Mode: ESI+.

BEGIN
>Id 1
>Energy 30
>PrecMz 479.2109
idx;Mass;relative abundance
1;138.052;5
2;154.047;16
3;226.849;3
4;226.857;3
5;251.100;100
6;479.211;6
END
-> Tentative formulas, best first: C20H32N4NaO8+ (79% of fragment height).

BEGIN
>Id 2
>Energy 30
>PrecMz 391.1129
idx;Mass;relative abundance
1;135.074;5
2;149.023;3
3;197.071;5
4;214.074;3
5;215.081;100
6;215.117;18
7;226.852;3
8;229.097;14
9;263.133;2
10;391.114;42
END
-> Losses from the precursor: C6H8O6 to 215.081. Fragment formulas: 229.097 C13H13N2O2+, 215.117 C13H15N2O+, 215.081 C12H11N2O2+, 197.071 C12H9N2O+. Ion C18H19N2O8+, likely [M+H]+ of C18H18N2O8; structure open. Estimated probability 0.82.

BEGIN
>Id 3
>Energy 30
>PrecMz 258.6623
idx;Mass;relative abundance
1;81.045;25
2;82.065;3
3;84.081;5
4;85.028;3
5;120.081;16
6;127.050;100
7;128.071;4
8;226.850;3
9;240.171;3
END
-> No confident match or formula.

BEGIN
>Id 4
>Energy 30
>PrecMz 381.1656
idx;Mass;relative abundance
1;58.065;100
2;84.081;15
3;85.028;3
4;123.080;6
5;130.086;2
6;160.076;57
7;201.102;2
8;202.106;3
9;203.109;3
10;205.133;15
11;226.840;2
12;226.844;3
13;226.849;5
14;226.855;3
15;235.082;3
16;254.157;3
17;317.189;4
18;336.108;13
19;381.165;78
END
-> Losses from the precursor: C2H7N to 336.108, C6H8O6 to 205.133. Peaks explained: 205.133 C12H17N2O+, 160.076 C10H10NO+, 84.081 C5H10N+, 58.065 C3H8N+. Tentative composition C18H25N2O7+. Estimated probability 0.51.

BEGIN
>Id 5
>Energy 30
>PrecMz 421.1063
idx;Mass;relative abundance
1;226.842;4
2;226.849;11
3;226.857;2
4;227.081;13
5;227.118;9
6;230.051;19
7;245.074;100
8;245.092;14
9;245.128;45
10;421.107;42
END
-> Losses from the precursor: C6H8O6 to 245.074. Tentative formulas, best first: C19H21N2O7S+ (82% of fragment height). The first would be C19H20N2O7S as [M+H]+.

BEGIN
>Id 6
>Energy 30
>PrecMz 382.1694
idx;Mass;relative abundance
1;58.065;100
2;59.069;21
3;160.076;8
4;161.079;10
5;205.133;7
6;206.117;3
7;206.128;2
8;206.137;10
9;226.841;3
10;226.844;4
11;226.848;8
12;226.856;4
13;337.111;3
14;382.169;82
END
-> Losses from the precursor: C6H8O6 to 206.137, C12H20O10 to 58.065. By mass alone: 58.065 C3H8N+.

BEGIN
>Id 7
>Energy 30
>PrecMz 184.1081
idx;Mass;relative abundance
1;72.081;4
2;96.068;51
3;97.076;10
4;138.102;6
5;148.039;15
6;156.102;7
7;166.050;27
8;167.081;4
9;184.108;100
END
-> Losses from the precursor: CH2O2 to 138.102. Fragments: 167.081 C8H11N2O2+, 138.102 C7H12N3+, 97.076 C5H9N2+. Ion C8H14N3O2+, likely [M+H]+ of C8H13N3O2; structure open. Class: Carboxylic acids and derivatives. Estimated probability 0.84.
Structure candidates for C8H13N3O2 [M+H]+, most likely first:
  2-amino-4-(3-methylimidazol-4-yl)butanoic acid, Cn1cncc1CCC(N)C(=O)O, p=0.04
  Cn1cncc1CC(C)(N)C(=O)O (in silico), p=0.03
  2-(methylamino)-3-(3-methylimidazol-4-yl)propanoic acid, CNC(Cc1cncn1C)C(=O)O (in silico), p=0.03
  other, p=0.90

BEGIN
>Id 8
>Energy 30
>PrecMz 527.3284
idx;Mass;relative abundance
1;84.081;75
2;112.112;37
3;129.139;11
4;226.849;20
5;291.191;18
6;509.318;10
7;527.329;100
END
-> Losses from the precursor: H2O to 509.318. By mass alone: 129.139 C7H17N2+, 112.112 C7H14N+, 84.081 C5H10N+. Often a marker: 84.081 (lysine or pipecolate immonium); isomers are possible.
